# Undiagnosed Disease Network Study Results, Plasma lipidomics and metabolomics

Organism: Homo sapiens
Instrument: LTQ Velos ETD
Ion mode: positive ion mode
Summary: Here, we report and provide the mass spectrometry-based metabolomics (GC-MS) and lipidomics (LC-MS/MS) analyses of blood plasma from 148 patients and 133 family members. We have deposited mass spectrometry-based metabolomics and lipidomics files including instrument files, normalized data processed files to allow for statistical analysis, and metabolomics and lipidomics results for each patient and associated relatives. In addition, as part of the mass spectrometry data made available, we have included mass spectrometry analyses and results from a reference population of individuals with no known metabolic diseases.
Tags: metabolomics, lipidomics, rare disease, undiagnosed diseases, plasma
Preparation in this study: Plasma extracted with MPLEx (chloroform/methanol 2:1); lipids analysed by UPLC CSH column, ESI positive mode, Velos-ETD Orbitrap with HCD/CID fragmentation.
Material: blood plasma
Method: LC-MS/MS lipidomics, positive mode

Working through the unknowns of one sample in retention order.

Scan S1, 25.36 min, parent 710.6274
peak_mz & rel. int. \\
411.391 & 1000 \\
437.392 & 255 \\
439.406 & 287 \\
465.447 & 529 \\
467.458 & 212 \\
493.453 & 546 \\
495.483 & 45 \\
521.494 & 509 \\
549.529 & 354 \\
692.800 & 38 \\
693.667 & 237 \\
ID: Ion formula C43H84NO6+; adduct and structure open. This scan alone may not settle the call.

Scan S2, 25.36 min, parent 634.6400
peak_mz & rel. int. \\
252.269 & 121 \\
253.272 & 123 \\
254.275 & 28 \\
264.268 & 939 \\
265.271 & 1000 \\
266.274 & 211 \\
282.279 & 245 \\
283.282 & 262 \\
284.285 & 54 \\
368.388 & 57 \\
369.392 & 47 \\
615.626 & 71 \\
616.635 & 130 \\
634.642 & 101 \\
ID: Best ion formula, uncertain: C42H82NO2+. The selected precursor is its M+2 isotope peak.

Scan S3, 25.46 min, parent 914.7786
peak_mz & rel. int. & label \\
315.206 & 38 &  \\
317.314 & 32 &  \\
593.569 & 21 &  \\
595.560 & 61 &  \\
599.560 & 181 & C37H75O5+ \\
601.585 & 501 &  \\
603.605 & 37 &  \\
615.559 & 642 & C40H73NO3+• \\
616.584 & 22 &  \\
617.589 & 828 & C44H75N+• \\
618.397 & 27 &  \\
619.592 & 142 &  \\
621.577 & 24 &  \\
633.407 & 30 &  \\
634.498 & 20 &  \\
879.875 & 81 &  \\
896.012 & 32 &  \\
897.786 & 1000 &  \\
ID: Best ion formula, uncertain: C57H104NO7+. This scan alone may not settle the call. Estimated probability 0.87.

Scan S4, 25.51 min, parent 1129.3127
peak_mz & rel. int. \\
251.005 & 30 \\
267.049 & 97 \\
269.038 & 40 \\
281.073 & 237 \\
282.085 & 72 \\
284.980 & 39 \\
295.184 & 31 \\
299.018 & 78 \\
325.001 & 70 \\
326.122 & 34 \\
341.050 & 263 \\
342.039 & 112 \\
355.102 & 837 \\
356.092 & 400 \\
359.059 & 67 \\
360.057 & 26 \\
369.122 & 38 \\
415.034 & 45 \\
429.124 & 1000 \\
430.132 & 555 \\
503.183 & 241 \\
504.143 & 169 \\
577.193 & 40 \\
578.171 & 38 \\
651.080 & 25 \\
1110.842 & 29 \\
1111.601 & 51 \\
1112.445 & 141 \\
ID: Reads as siloxane background ion. This scan alone may not settle the call. Estimated probability 0.93.

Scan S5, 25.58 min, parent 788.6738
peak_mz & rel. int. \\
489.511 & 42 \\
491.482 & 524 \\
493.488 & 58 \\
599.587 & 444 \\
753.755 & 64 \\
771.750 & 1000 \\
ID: Best ion formula, uncertain: C49H90NO6+. This scan alone may not settle the call. Much of the strong signal is not assigned to this ion.

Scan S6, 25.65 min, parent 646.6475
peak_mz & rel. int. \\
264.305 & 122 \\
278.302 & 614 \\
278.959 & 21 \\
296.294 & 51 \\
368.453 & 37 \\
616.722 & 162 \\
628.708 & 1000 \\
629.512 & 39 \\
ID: Ion formula C43H84NO2+; adduct and structure open. This scan alone may not settle the call. Much of the strong signal is not assigned to this ion.

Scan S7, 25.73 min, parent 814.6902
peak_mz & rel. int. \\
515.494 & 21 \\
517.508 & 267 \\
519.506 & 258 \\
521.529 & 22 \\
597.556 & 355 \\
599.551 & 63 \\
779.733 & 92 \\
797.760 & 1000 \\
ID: Ion formula C51H92NO6+; adduct and structure open. This scan alone may not settle the call. Much of the strong signal is not assigned to this ion.

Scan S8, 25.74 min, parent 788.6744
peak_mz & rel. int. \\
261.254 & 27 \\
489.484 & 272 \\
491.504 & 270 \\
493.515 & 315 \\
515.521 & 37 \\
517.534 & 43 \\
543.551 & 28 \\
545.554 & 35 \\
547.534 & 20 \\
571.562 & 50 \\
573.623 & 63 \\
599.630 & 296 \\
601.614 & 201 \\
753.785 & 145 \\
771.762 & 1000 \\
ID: Ion formula C49H90NO6+; adduct and structure open. This scan alone may not settle the call.

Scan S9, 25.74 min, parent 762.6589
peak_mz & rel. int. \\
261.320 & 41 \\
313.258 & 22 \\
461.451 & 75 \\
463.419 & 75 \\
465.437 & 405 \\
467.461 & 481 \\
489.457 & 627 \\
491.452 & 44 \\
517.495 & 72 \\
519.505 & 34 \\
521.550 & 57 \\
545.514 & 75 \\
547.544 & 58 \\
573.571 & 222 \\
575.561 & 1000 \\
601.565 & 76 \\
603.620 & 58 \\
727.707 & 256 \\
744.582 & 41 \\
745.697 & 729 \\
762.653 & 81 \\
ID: Ion formula C47H88NO6+; adduct and structure open. This scan alone may not settle the call.

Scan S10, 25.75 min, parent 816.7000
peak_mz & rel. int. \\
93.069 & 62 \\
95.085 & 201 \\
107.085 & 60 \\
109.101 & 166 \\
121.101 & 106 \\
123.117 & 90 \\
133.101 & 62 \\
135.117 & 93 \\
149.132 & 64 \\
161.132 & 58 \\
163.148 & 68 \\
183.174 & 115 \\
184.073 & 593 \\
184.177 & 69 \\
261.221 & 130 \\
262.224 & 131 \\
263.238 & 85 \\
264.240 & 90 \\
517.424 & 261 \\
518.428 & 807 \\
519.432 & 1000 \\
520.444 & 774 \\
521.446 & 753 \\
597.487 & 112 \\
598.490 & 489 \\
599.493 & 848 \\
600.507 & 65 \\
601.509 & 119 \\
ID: By mass alone: 163.148 C12H19+, 161.132 C12H17+, 149.132 C11H17+, 135.117 C10H15+, 133.101 C10H13+, 123.117 C9H15+, 121.101 C9H13+, 109.101 C8H13+, 107.085 C8H11+, 95.085 C7H11+, 93.069 C7H9+.

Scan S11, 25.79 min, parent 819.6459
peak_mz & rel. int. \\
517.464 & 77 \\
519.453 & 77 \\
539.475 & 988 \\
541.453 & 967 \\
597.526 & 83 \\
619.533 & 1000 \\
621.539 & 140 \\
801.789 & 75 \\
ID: Ion formula C51H88NaO6+; adduct and structure open. This scan alone may not settle the call.

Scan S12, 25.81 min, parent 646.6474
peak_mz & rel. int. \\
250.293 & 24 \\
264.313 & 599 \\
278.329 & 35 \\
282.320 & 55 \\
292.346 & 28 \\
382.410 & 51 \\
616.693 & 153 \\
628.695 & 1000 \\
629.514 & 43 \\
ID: Best ion formula, uncertain: C43H84NO2+. This scan alone may not settle the call. Much of the strong signal is not assigned to this ion.

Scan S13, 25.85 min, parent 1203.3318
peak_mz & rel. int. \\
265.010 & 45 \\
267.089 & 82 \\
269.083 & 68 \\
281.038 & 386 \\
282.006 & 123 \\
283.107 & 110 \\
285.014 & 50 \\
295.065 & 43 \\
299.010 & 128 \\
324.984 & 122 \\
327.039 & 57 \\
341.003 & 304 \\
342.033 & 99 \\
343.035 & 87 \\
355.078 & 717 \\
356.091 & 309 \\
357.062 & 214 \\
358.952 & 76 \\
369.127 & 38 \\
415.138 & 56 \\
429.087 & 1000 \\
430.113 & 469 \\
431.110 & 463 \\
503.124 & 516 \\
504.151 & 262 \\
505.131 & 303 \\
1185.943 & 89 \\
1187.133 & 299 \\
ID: Reads as siloxane background ion. This scan alone may not settle the call. Estimated probability 0.93.

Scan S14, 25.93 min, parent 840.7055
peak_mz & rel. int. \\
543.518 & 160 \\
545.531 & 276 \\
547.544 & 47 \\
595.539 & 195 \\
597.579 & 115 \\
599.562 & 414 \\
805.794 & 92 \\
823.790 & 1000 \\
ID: Best ion formula, uncertain: C53H94NO6+. This scan alone may not settle the call.

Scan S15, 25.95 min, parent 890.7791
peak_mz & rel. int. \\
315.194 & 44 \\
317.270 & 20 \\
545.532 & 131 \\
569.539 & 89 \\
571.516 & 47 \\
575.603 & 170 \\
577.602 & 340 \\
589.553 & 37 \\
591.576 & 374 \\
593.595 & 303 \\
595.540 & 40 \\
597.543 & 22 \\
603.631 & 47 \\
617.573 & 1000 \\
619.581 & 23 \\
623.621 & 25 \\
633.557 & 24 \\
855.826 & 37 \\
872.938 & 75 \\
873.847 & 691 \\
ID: Best ion formula, uncertain: C55H104NO7+. This scan alone may not settle the call.
